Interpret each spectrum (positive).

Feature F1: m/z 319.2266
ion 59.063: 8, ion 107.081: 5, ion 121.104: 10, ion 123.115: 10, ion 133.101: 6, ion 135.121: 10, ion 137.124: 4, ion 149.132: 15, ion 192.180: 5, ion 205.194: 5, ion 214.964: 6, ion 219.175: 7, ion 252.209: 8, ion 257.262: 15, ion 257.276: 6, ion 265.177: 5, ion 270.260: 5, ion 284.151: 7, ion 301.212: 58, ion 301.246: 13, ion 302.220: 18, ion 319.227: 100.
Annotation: Ion formula probably C20H31O3+. RT = 1.7 min

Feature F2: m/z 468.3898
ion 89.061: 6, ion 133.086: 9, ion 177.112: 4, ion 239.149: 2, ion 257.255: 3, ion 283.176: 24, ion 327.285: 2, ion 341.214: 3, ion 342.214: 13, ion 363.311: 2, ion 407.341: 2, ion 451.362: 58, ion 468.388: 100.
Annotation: [M+NH4]+ of C24H50O7; a weak lead is Hexaethylene glycol monododecyl ether, CCCCCCCCCCCCOCCOCCOCCOCCOCCOCCO or something close to it. Likely class: Organooxygen compounds. (p = 0.50). RT = 1.8 min.
Peaks:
m/z 283.176 C12H27O7+
m/z 451.362 C24H51O7+
m/z 468.388 C24H54NO7+ precursor
Possible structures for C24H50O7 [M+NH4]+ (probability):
Hexaethylene glycol monododecyl ether, CCCCCCCCCCCCOCCOCCOCCOCCOCCOCCO 0.34
CCCCCCCCCCC(C)OCCOCCOCCOCCOCCOCCO (in silico) 0.04
CCCCCCCC(CCCC)OCCOCCOCCOCCOCCOCCO 0.03
none of these 0.59

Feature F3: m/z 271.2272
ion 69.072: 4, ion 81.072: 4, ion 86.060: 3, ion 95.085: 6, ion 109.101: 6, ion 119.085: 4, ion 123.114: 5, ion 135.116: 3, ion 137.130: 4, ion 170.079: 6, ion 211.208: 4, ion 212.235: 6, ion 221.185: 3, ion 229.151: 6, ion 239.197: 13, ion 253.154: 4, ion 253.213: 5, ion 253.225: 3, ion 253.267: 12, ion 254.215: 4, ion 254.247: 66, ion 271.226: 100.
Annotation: Ion formula probably C16H31O3+. RT = 1.8 min

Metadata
Organism: Mus musculus
Sample metadata: method: QTOF positive mode; material: macrophages; treatment: adipocyte conditioned medium, BSA; genotype: wild type
Project: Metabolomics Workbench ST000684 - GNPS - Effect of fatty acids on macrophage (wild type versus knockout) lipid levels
